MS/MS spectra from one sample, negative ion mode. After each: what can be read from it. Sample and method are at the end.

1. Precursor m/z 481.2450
[83.014, 2][C4H3O2-] [110.001, 2] [111.009, 14][C5H3O3-] [123.009, 2] [124.017, 11][C6H4O3-•] [125.025, 19][C6H5O3-] [127.004, 6][C5H3O4-] [136.988, 10] [139.004, 16] [140.012, 24][C6H4O4-•] [154.999, 2] [168.007, 45][C7H4O5-•] [169.014, 25][C7H5O5-] [289.145, 2][C17H21O4- (loss of C8H16O5)] [307.155, 5][C17H23O5- (loss of C8H14O4)] [329.232, 4] [437.253, 3] [481.245, 100][C25H37O9- (precursor)]
What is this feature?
Ion C25H37O9-, likely [M-H]- of C25H38O9; structure open. Energy setting: 27.5.

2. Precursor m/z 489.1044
[68.965, 6] [107.014, 5] [121.030, 4] [151.004, 16] [163.004, 4] [178.999, 8] [227.035, 4][C13H7O4-] [243.030, 11][C13H7O5-] [255.030, 29] [271.025, 60] [272.030, 5] [300.028, 100][C15H8O7-•] [301.035, 54][C15H9O7- (loss of C8H12O5)] [447.095, 3] [489.105, 52][C23H21O12- (precursor)]
Which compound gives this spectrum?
Tentatively CC(=O)OC1C(C)OC(Oc2c(-c3ccc(O)c(O)c3)oc3cc(O)cc(O)c3c2=O)C(O)C1O or a related isomer (C23H22O12, [M-H]-). Likely class: Flavonoids. Energy setting: 27.5.

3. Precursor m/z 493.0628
[65.003, 4] [107.014, 8] [109.030, 7][C6H5O2-] [125.024, 3] [137.025, 18][C7H5O3-] [151.004, 32] [178.999, 25] [271.025, 6] [299.020, 3] [317.030, 100][C15H9O8- (loss of C6H8O6)] [318.034, 6] [493.063, 15][C21H17O14- (precursor)]
What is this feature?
Tentatively Myricetin 3-glucuronide, O=C(O)C1OC(Oc2c(-c3cc(O)c(O)c(O)c3)oc3cc(O)cc(O)c3c2=O)C(O)C(O)C1O or a related isomer (C21H18O14, [M-H]-). Energy setting: 27.5.
Chance of each structure for C21H18O14 [M-H]-: Myricetin 3-glucuronide, O=C(O)C1OC(Oc2c(-c3cc(O)c(O)c(O)c3)oc3cc(O)cc(O)c3c2=O)C(O)C(O)C1O, p=0.11 | something else, p=0.89

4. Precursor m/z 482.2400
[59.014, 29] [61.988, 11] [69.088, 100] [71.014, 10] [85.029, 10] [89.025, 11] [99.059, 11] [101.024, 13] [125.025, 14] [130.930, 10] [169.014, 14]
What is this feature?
Low-mass fragments fit 125.025 C6H5O3-, 101.024 C4H5O3-, 89.025 C3H5O3-, 85.029 C4H5O2-, 71.014 C3H3O2-, 59.014 C2H3O2-. Formula: undetermined. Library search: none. Energy setting: 27.5.

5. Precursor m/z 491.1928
[59.014, 32][C2H3O2-] [71.014, 19][C3H3O2-] [89.025, 17][C3H5O3-] [109.030, 14][C6H5O2-] [135.045, 10][C8H7O2-] [173.061, 8][C11H9O2-] [241.051, 8][C14H9O4-] [295.098, 8][C18H15O4- (loss of C7H16O6)] [297.976, 11] [311.090, 7] [312.999, 21] [313.108, 12][C18H17O5- (loss of C7H14O5)] [328.022, 13] [341.140, 13][C20H21O5- (loss of C5H10O5)] [344.127, 28][C19H20O6-•] [359.150, 100][C20H23O6- (loss of C5H8O4)] [360.153, 8] [491.193, 76][C25H31O10- (precursor)]
Annotation?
Tentatively Schizandriside, COc1cc(C2c3cc(O)c(OC)cc3CC(CO)C2COC2OCC(O)C(O)C2O)ccc1O or a related isomer (C25H32O10, [M-H]-). Energy setting: 27.5.
Chance of each structure for C25H32O10 [M-H]-: Schizandriside, COc1cc(C2c3cc(O)c(OC)cc3CC(CO)C2COC2OCC(O)C(O)C2O)ccc1O, p=0.19 | Isolariciresinol 9'-O-arabinofuranoside, COc1cc(C2c3cc(O)c(OC)cc3CC(CO)C2COC2OC(CO)C(O)C2O)ccc1O, p=0.06 | something else, p=0.75

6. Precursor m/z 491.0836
[69.066, 5] [71.014, 5][C3H3O2-] [107.014, 10] [123.009, 8] [125.025, 48][C6H5O3-] [137.025, 5][C7H5O3-] [151.004, 8] [169.014, 70][C7H5O5-] [177.020, 100][C9H5O4-] [177.055, 15] [178.023, 4] [243.029, 4] [271.025, 49] [313.057, 73][C13H13O9- (loss of C9H6O4)] [314.042, 26] [329.067, 55][C17H13O7- (loss of C5H6O6)] [330.069, 4] [491.082, 57][C22H19O13- (precursor)]
Annotation?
Tentatively O=C(OCC1OC(Oc2cc(O)c3c(=O)ccoc3c2)C(O)C(O)C1O)c1cc(O)c(O)c(O)c1 or a related isomer (C22H20O13, [M-H]-). Energy setting: 27.5.
Chance of each structure for C22H20O13 [M-H]-: O=C(OCC1OC(Oc2cc(O)c3c(=O)ccoc3c2)C(O)C(O)C1O)c1cc(O)c(O)c(O)c1, p=0.65 | O=C(OCC1OC(Oc2cc3ccc(=O)oc3cc2O)C(O)C(O)C1O)c1cc(O)c(O)c(O)c1, p=0.06 | something else, p=0.29

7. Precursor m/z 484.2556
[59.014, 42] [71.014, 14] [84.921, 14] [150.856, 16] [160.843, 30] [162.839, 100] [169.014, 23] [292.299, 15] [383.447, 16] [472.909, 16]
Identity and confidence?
Low-mass fragments fit 71.014 C3H3O2-, 59.014 C2H3O2-. Formula: undetermined. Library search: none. Energy setting: 27.5.

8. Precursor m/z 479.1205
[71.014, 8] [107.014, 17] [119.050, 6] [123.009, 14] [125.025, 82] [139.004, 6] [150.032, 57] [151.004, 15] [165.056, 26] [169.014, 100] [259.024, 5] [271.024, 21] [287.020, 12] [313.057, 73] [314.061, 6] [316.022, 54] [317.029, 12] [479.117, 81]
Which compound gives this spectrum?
Low-mass fragments fit 125.025 C6H5O3-, 71.014 C3H3O2-. Formula: undetermined. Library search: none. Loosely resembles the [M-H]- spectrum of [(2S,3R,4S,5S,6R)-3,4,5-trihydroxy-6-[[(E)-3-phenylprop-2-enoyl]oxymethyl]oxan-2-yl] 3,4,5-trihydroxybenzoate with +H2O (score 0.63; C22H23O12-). Energy setting: 27.5.

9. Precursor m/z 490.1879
[130.087, 15][C6H12NO2-] [162.069, 10] [169.014, 8][C7H5O5-] [211.134, 9][C12H19O3-] [229.144, 18] [279.067, 9][C17H11O4-] [293.082, 8][C18H13O4- (loss of C10H15NO3)] [296.105, 8] [297.113, 15][C18H17O4- (loss of C10H11NO3)] [329.235, 12] [338.104, 10][C19H16NO5- (loss of C9H12O2)] [414.135, 11][C25H20NO5- (loss of C3H8O2)] [430.129, 13][C25H20NO6- (loss of C3H8O)] [442.130, 47][C26H20NO6- (loss of C2H8O)] [457.153, 42][C27H23NO6-•] [460.177, 49][C27H26NO6- (loss of CH2O)] [472.177, 100][C28H26NO6- (loss of H2O)] [473.180, 10]
What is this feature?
Tentatively COc1cc(C2Oc3c(OC)cc(C=CC(=O)NCCc4ccc(O)cc4)cc3C2CO)ccc1O or a related isomer (C28H29NO7, [M-H]-). Energy setting: 27.5.
Chance of each structure for C28H29NO7 [M-H]-: COc1cc(C2Oc3c(OC)cc(C=CC(=O)NCCc4ccc(O)cc4)cc3C2CO)ccc1O, p=0.26 | something else, p=0.74

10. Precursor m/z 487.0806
[109.030, 34][C6H5O2-] [123.045, 11][C7H7O2-] [125.025, 65][C6H5O3-] [133.030, 16][C8H5O2-] [135.045, 51][C8H7O2-] [137.025, 85][C7H5O3-] [145.030, 15][C9H5O2-] [159.046, 12][C10H7O2-] [161.025, 52][C9H5O3-] [163.028, 18] [178.051, 100] [179.035, 59][C9H7O4-] [203.036, 14][C11H7O4-] [222.041, 77] [245.082, 13][C14H13O4-] [269.082, 25][C16H13O4-] [289.072, 48][C15H13O6- (loss of C9H7ClO3)] [451.104, 58][C24H19O9- (loss of HCl)]
What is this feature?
Ion formula probably C24H20ClO9-. Energy setting: 27.5.
Chance of each structure for C24H20O9 [M+Cl]-: Cinchonain-Ib, O=C1CC(c2ccc(O)c(O)c2)c2c(cc(O)c3c2OC(c2ccc(O)c(O)c2)C(O)C3)O1, p=0.47 | cinchonain Id, O=C1CC(c2ccc(O)c(O)c2)c2c(O)cc3c(c2O1)CC(O)C(c1ccc(O)c(O)c1)O3, p=0.07 | something else, p=0.46

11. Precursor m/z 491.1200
[227.035, 3] [242.023, 7] [243.030, 5][C13H7O5-] [257.046, 13][C14H9O5-] [270.017, 9] [271.025, 26] [285.041, 34][C15H9O6-] [286.048, 17][C15H10O6-•] [313.035, 7] [314.043, 29][C16H10O7-•] [329.067, 100][C17H13O7- (loss of C6H10O5)] [330.071, 7]
Annotation?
Tentatively Betuletrin, COc1cc2oc(-c3ccc(O)cc3)c(OC3OC(CO)C(O)C(O)C3O)c(=O)c2c(O)c1OC or a related isomer (C23H24O12, [M-H]-). Likely class: Flavonoids. Energy setting: 27.5.

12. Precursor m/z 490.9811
[69.941, 3] [96.960, 81][HO4S-] [125.025, 28][C6H5O3-] [152.986, 4] [169.014, 54] [241.003, 79][C6H9O8S-] [411.024, 100][C13H15O13S- (loss of SO3)] [412.029, 7]
What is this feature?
Ion C13H15O16S2-, likely [M-H]- of C13H16O16S2; structure open. Energy setting: 27.5.
Chance of each structure for C13H16O16S2 [M-H]-: O=C(O)c1cc(O)c(OC2OC(COS(=O)(=O)O)C(O)C(OS(=O)(=O)O)C2O)c(O)c1, p=0.21 | O=C(O)c1cc(O)c(OC2OC(COS(=O)(=O)O)C(OS(=O)(=O)O)C(O)C2O)c(O)c1, p=0.05 | something else, p=0.74

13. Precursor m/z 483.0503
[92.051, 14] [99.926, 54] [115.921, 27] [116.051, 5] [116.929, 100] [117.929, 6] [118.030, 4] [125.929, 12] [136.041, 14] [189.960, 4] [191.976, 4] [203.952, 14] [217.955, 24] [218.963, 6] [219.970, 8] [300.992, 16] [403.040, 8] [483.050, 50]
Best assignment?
Likely inorganic or metal-containing ion. Energy setting: 27.5.

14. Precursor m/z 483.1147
[107.014, 6] [111.009, 5][C5H3O3-] [123.009, 11] [125.025, 27][C6H5O3-] [139.004, 26] [140.012, 11][C6H4O4-•] [141.020, 4][C6H5O4-] [151.004, 5] [154.027, 15][C7H6O4-•] [155.035, 5][C7H7O4-] [168.006, 6][C7H4O5-•] [169.014, 29][C7H5O5-] [169.051, 5][C8H9O4-] [183.030, 9][C8H7O5-] [285.062, 4][C12H13O8- (loss of C9H10O5)] [313.057, 8][C13H13O9- (loss of C8H10O4)] [327.072, 6][C14H15O9- (loss of C7H8O4)] [483.115, 100][C21H23O13- (precursor)]
What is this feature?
Tentatively COc1cc(OC2OC(COC(=O)c3cc(O)c(O)c(O)c3)C(O)C(O)C2O)cc(O)c1OC or a related isomer (C21H24O13, [M-H]-). Likely class: Organooxygen compounds. Energy setting: 27.5.
Chance of each structure for C21H24O13 [M-H]-: COc1cc(OC2OC(COC(=O)c3cc(O)c(O)c(O)c3)C(O)C(O)C2O)cc(O)c1OC, p=0.08 | COc1cc(OC2OC(COC(=O)c3cc(O)c(O)c(O)c3)C(O)C(O)C2O)cc(OC)c1O, p=0.03 | something else, p=0.89

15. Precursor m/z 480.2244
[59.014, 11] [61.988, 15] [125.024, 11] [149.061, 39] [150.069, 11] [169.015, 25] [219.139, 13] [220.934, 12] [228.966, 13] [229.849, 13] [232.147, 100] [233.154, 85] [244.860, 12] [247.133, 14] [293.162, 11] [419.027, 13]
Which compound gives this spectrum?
Low-mass fragments fit 125.024 C6H5O3-, 59.014 C2H3O2-. Formula: undetermined. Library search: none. Energy setting: 27.5.

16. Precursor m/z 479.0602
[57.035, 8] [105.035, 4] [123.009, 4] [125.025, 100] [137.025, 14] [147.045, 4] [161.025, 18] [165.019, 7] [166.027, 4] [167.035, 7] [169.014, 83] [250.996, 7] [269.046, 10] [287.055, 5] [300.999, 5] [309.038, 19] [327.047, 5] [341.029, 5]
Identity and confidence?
Low-mass fragments fit 165.019 C8H5O4-, 125.025 C6H5O3-, 57.035 C3H5O-. Formula: undetermined. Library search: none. Energy setting: 27.5.

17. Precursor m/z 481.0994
[107.014, 3] [123.009, 5] [123.045, 4] [124.017, 4] [125.025, 78][C6H5O3-] [152.012, 3] [153.019, 4] [167.035, 11][C8H7O4-] [168.007, 8] [169.014, 100][C7H5O5-] [170.018, 3] [183.030, 3] [313.057, 7][C13H13O9- (loss of C8H8O4)] [331.067, 11][C13H15O10- (loss of C8H6O3)] [481.099, 58][C21H21O13- (precursor)]
Which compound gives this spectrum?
Tentatively COc1cc(C(=O)O)ccc1OC1OC(COC(=O)c2cc(O)c(O)c(O)c2)C(O)C(O)C1O or a related isomer (C21H22O13, [M-H]-). Energy setting: 27.5.
Chance of each structure for C21H22O13 [M-H]-: COc1cc(C(=O)O)ccc1OC1OC(COC(=O)c2cc(O)c(O)c(O)c2)C(O)C(O)C1O, p=0.40 | COc1cc(C(=O)OC2OC(COC(=O)c3cc(O)c(O)c(O)c3)C(O)C(O)C2O)ccc1O, p=0.07 | something else, p=0.53

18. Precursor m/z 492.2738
[78.959, 11][O3P-] [195.139, 16][C12H19O2-] [214.049, 5][C5H13NO6P-] [277.217, 15][C18H29O2-] [295.228, 100][C18H31O3- (loss of C5H12NO5P)] [296.231, 8] [492.274, 19][C23H43NO8P- (precursor)]
Which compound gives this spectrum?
A weak lead: LPE 18:2;O, C23H44NO8P, [M-H]-. Energy setting: 27.5.

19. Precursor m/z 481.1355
[71.014, 3][C3H3O2-] [107.014, 10] [122.037, 3] [123.009, 11] [125.025, 55][C6H5O3-] [139.004, 5] [140.012, 4] [151.004, 8] [152.048, 19][C8H8O3-•] [167.035, 5][C8H7O4-] [167.072, 7][C9H11O3-] [168.006, 4] [169.014, 67][C7H5O5-] [191.035, 6][C10H7O4-] [209.046, 8][C10H9O5-] [313.057, 19][C13H13O9- (loss of C9H12O3)] [329.088, 4][C14H17O9- (loss of C8H8O3)] [481.136, 100][C22H25O12- (precursor)]
Best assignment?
Tentatively COc1cc(CCO)ccc1OC1OC(COC(=O)c2cc(O)c(O)c(O)c2)C(O)C(O)C1O or a related isomer (C22H26O12, [M-H]-). Energy setting: 27.5.
Chance of each structure for C22H26O12 [M-H]-: COc1cc(CCO)ccc1OC1OC(COC(=O)c2cc(O)c(O)c(O)c2)C(O)C(O)C1O, p=0.36 | something else, p=0.64

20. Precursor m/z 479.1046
[57.035, 9][C3H5O-] [59.014, 8][C2H3O2-] [85.030, 26][C4H5O2-] [87.009, 33][C3H3O3-] [101.025, 8][C4H5O3-] [125.024, 9][C6H5O3-] [129.020, 5][C5H5O4-] [147.030, 100][C5H7O5-] [169.014, 17][C7H5O5-] [229.016, 7] [242.993, 8] [245.009, 5] [247.025, 7][C12H7O6-] [270.988, 22] [273.005, 10] [298.985, 32] [299.990, 6] [331.067, 24][C13H15O10- (loss of C5H8O5)]
What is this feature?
Ion formula probably C18H23O15-. Energy setting: 27.5.

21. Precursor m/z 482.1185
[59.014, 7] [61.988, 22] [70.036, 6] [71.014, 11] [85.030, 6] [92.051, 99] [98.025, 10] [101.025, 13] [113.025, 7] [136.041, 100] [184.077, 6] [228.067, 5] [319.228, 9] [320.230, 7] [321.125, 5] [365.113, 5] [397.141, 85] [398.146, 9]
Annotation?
Low-mass fragments fit 113.025 C5H5O3-, 101.025 C4H5O3-, 98.025 C4H4NO2-, 92.051 C6H6N-, 85.030 C4H5O2-, 71.014 C3H3O2-, 59.014 C2H3O2-. Formula: undetermined. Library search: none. Energy setting: 27.5.

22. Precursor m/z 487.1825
[59.014, 30][C2H3O2-] [71.014, 16][C3H3O2-] [89.025, 15][C3H5O3-] [101.025, 12][C4H5O3-] [113.025, 7][C5H5O3-] [119.035, 5][C4H7O4-] [123.009, 10] [125.025, 23][C6H5O3-] [137.025, 5][C7H5O3-] [151.004, 5] [168.007, 7][C7H4O5-•] [169.014, 24][C7H5O5-] [183.030, 5][C8H7O5-] [211.025, 22][C9H7O6-] [271.046, 28][C11H11O8-] [335.171, 14][C15H27O8- (loss of C7H4O4)] [469.172, 4][C22H29O11- (loss of H2O)] [487.183, 100][C22H31O12- (precursor)]
Best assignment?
Tentatively CCCCC(OC1OC(COC(=O)c2cc(O)c(O)c(O)c2)C(O)C(O)C1O)C(C)CC(=O)O or a related isomer (C22H32O12, [M-H]-). Energy setting: 27.5.
Chance of each structure for C22H32O12 [M-H]-: CCCCC(OC1OC(COC(=O)c2cc(O)c(O)c(O)c2)C(O)C(O)C1O)C(C)CC(=O)O, p=0.41 | something else, p=0.59

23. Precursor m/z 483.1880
[61.988, 4] [111.009, 3] [125.025, 3] [139.004, 9] [140.012, 88][C6H4O4-•] [155.035, 100][C7H7O4-] [156.039, 3] [169.015, 3] [483.188, 14][C23H31O11- (precursor)]
Annotation?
Ion formula probably C23H31O11-. Energy setting: 27.5.

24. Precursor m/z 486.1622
[59.014, 71][C2H3O2-] [68.949, 54] [71.014, 100][C3H3O2-] [85.030, 21][C4H5O2-] [89.024, 90][C3H5O3-] [101.024, 25][C4H5O3-] [113.025, 22][C5H5O3-] [125.025, 50][C6H5O3-] [131.035, 23][C5H7O4-] [149.046, 30][C5H9O5-] [161.046, 20][C6H9O5-] [163.004, 19] [169.014, 26][C7H5O5-] [175.025, 19][C6H7O6-] [247.024, 22] [275.020, 18] [293.088, 96][C11H17O9- (loss of C10H11NO3)] [300.999, 33]
Best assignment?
Ion C21H28NO12-, likely [M+CH3COO]- of C19H25NO10; structure open. Energy setting: 27.5.
Chance of each structure for C19H25NO10 [M+CH3COO]-: Vicianin, N#CC(OC1OC(COC2OCC(O)C(O)C2O)C(O)C(O)C1O)c1ccccc1, p=0.35 | N#CC(OC1OC(COC2OC(CO)C(O)C2O)C(O)C(O)C1O)c1ccccc1 (in silico), p=0.04 | something else, p=0.61

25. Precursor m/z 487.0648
[59.014, 30][C2H3O2-] [71.014, 11][C3H3O2-] [89.025, 12][C3H5O3-] [107.014, 9] [123.009, 17] [125.025, 80][C6H5O3-] [151.004, 19] [169.015, 100][C7H5O5-] [211.025, 16][C9H7O6-] [271.046, 19][C11H11O8-] [275.020, 44][C13H7O7-] [300.999, 24] [310.072, 10] [311.081, 10] [313.057, 16][C13H13O9- (loss of C7H7ClO3)] [326.103, 48] [451.086, 26] [451.130, 20]
Best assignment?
Ion C20H20ClO12-, likely [M+Cl]- of C20H20O12; structure open. Energy setting: 27.5.
Chance of each structure for C20H20O12 [M+Cl]-: O=C(OCC1OC(OC(=O)c2ccc(O)cc2)C(O)C(O)C1O)c1cc(O)c(O)c(O)c1, p=0.21 | O=C(OCC1OC(O)C(OC(=O)c2ccc(O)cc2)C(O)C1O)c1cc(O)c(O)c(O)c1, p=0.09 | O=C(O)c1cccc(OC2OC(COC(=O)c3cc(O)c(O)c(O)c3)C(O)C(O)C2O)c1 (in silico), p=0.03 | something else, p=0.67

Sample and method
Organism listed for the study: Persicaria chinensis
Mass spectrometer: Q Exactive
Project: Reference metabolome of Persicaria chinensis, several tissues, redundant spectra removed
